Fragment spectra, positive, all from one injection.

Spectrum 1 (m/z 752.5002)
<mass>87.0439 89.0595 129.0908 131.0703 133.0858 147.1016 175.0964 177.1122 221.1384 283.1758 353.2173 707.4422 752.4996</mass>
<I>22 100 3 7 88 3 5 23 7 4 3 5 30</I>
<ion>"C4H7O2+" "C4H9O2+" "" "C6H11O3+" "" "" "C8H15O4+" "C8H17O4+" "C10H21O5+" "" "" "C32H67O16+ loss of C2H7N" "precursor"</ion>
What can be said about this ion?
C34H74NO16+; most likely C34H70O16 as [M+NH4]+. No structure assigned. (p = 0.81). Elutes at 314 s.

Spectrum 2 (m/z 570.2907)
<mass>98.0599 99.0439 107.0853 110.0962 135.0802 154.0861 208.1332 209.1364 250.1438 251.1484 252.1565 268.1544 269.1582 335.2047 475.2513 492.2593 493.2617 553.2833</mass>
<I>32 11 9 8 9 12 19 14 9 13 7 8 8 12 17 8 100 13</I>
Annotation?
Ion formula C28H44NO11+; adduct and structure open. Elutes at 309 s.

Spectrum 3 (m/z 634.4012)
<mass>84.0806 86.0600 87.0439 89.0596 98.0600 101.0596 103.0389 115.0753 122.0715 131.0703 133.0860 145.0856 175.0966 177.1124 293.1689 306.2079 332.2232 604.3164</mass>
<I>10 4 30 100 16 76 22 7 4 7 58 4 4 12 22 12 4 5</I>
<ion>"" "" "C4H7O2+" "C4H9O2+" "" "C5H9O2+" "C4H7O3+" "C6H11O2+" "" "C6H11O3+" "" "" "C8H15O4+" "C8H17O4+" "" "" "" ""</ion>
Best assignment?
C28H60NO14+; most likely C28H56O14 as [M+NH4]+. No structure assigned. (p = 0.85). Elutes at 304 s.
Possible structures (probability): CC(C)(C)OC(=O)COCCOCCOCCOCCOCCOCCOCCOCCOCCOCCOCCO as [M+NH4]+ 9%; NCCOCCOCCOCCOCCOCCOCCOCCOCCOCCOCCOCCOCCOCCO as [M+H]+ 5%; C=COCCOCCOCCOCCOCCOCCOCCOCCOCCOCCOCCOCCOCCO as [M+NH4]+ (in silico) 5%; none of these 81%

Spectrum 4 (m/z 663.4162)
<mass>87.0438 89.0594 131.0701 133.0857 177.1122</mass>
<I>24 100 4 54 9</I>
<ion>"C4H7O2+" "C4H9O2+" "C6H11O3+" "" "C8H17O4+"</ion>
What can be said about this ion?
Best ion formula, uncertain: C30H63O15+. (p = 0.85). Elutes at 307 s.

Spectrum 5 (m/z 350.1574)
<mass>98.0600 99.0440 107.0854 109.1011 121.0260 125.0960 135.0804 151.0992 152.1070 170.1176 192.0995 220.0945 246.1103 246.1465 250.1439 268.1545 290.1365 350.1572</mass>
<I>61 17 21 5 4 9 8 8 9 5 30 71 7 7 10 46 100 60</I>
<ion>"C5H8NO+" "C5H7O2+" "C8H11+" "C8H13+" "C5H6NaO2+" "C8H13O+" "C9H11O+" "" "C9H14NO+ loss of C7H11NaO5" "C9H16NO2+ loss of C7H9NaO4" "C9H15NNaO2+ loss of C7H10O4" "C10H15NNaO3+ loss of C6H10O3" "C12H17NNaO3+ loss of C4H8O3" "C13H21NNaO2+ loss of C3H4O4" "C14H20NO3+ loss of C2H5NaO3" "C14H22NO4+ loss of C2H3NaO2" "C14H21NNaO4+ loss of C2H4O2" "precursor"</ion>
Identity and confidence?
Best ion formula, uncertain: C16H25NNaO6+. (p = 0.54). Elutes at 305 s.
Possible structures for C16H25NO6 [M+Na]+ (probability): CC(=O)OC(C)C=CC(=O)NC1CC(C)C(CC(=O)O)OC1C (in silico) 8%; CC(=O)OCC=C(C)C(=O)NC1OC(CC(=O)O)C(C)CC1C (in silico) 3%; none of these 89%

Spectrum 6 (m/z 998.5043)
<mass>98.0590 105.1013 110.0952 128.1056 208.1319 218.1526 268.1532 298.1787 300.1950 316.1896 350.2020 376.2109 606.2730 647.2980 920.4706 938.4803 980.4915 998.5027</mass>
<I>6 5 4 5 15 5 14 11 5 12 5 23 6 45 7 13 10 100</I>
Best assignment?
Neutral losses: H2O to 980.4915, C2H4O2 to 938.4803. Elutes at 309 s.

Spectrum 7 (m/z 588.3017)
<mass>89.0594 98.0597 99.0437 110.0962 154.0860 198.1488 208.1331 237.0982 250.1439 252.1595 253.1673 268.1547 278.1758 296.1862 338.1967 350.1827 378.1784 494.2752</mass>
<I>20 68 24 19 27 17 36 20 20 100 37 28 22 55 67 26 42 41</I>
<ion>"C4H9O2+" "C5H8NO+" "C5H7O2+" "C7H12N+" "C8H12NO2+" "C11H20NO2+" "C12H18NO2+" "" "C14H20NO3+" "C14H22NO3+" "C14H23NO3+•" "C14H22NO4+" "C16H24NO3+" "C16H26NO4+" "C18H28NO5+" "" "" "C26H40NO8+ loss of C2H6O4"</ion>
Annotation?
Best ion formula, uncertain: C28H46NO12+. (p = 0.56). Elutes at 305 s.

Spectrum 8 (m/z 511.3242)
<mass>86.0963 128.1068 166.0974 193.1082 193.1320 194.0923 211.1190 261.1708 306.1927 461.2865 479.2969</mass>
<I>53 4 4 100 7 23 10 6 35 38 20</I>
<ion>"C5H12N+" "C7H14NO+" "C8H12N3O+" "C9H13N4O+" "" "C9H12N3O2+" "C9H15N4O2+" "C14H21N4O+" "C15H24N5O2+" "C23H37N6O4+ loss of CH6O2" "C23H39N6O5+ loss of CH4O"</ion>
Annotation?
Best ion formula, uncertain: C24H43N6O6+. Likely class: Carboxylic acids and derivatives. A better scan would help confirm this. (p = 0.81). Elutes at 304 s.

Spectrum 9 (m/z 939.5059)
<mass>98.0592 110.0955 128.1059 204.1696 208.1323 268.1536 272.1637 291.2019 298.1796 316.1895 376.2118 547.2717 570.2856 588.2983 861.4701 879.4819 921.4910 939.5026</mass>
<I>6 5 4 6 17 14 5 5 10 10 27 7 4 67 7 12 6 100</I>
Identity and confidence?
Neutral losses: C2H4O2 to 879.4819. Elutes at 312 s.

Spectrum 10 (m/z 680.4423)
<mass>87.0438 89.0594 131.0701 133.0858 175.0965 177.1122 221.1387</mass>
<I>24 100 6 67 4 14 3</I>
<ion>"C4H7O2+" "C4H9O2+" "C6H11O3+" "" "" "C8H17O4+" ""</ion>
Annotation?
[M+NH4]+ of C30H62O15; a weak lead is OCCOCCOCCOCCOCCOCCOCCCCOCCOCCOCCOCCOCCOCCOCCO or something close to it. (p = 0.52). Elutes at 308 s.
Possible structures for C30H62O15 [M+NH4]+ (probability): CCOCCOCCOCCOCCOCCOCCOCCOCCOCCOCCOCCOCCOCCOCCO 30%; OCCOCCOCCOCCOCCOCCOCCCCOCCOCCOCCOCCOCCOCCOCCO 17%; none of these 53%

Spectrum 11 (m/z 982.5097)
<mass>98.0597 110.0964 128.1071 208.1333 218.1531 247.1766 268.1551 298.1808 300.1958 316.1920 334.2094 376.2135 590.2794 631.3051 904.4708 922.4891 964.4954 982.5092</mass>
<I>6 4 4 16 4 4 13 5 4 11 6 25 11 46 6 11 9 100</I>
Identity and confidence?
Neutral losses: H2O to 964.4954. Small ions: 128.1071 C7H14NO+, 110.0964 C7H12N+, 98.0597 C5H8NO+. Elutes at 303 s.

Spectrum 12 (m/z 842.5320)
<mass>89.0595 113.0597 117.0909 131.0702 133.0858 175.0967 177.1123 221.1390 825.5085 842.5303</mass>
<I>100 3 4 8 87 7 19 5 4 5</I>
<ion>"C4H9O2+" "" "C6H13O2+" "C6H11O3+" "" "C8H15O4+" "C8H17O4+" "C10H21O5+" "" "precursor"</ion>
What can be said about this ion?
Best ion formula, uncertain: C37H80NO19+. (p = 0.54). Elutes at 312 s.

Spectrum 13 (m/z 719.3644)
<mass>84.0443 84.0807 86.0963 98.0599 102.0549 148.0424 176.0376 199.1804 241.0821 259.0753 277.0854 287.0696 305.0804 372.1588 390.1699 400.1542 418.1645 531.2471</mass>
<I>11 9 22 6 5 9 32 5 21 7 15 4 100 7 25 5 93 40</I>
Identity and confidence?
Small ions: 102.0549 C4H8NO2+, 98.0599 C5H8NO+, 86.0963 C5H12N+, 84.0807 C5H10N+, 84.0443 C4H6NO+. Elutes at 313 s.

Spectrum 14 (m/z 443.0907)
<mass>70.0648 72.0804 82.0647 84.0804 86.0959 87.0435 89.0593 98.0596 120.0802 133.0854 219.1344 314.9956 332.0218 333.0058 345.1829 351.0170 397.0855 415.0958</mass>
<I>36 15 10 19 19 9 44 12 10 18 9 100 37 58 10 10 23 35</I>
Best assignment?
Neutral losses: CO to 415.0958, CH2O2 to 397.0855. Small ions: 98.0596 C5H8NO+, 89.0593 C4H9O2+, 87.0435 C4H7O2+, 86.0959 C5H12N+, 84.0804 C5H10N+, 82.0647 C5H8N+, 72.0804 C4H10N+, 70.0648 C4H8N+. Candidate ion formulas, none certain: C21H19N2O7S+ (score 0.40, explains 90%). Elutes at 301 s.

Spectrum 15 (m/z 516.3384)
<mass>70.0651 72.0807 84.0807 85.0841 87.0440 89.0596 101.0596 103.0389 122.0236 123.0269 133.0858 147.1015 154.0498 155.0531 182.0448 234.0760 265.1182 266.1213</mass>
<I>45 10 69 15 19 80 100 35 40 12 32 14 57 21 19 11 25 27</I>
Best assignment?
Small ions: 154.0498 C7H8NO3+, 147.1015 C7H15O3+, 103.0389 C4H7O3+, 101.0596 C5H9O2+, 89.0596 C4H9O2+, 87.0440 C4H7O2+, 84.0807 C5H10N+, 72.0807 C4H10N+, 70.0651 C4H8N+. Elutes at 303 s.

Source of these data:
Source: Burkholderia
Instrument: Orbitrap ID-X
Extract: XAD resin
Medium: M9
Method: Orbitrap ID-X LC-MS/MS
Project: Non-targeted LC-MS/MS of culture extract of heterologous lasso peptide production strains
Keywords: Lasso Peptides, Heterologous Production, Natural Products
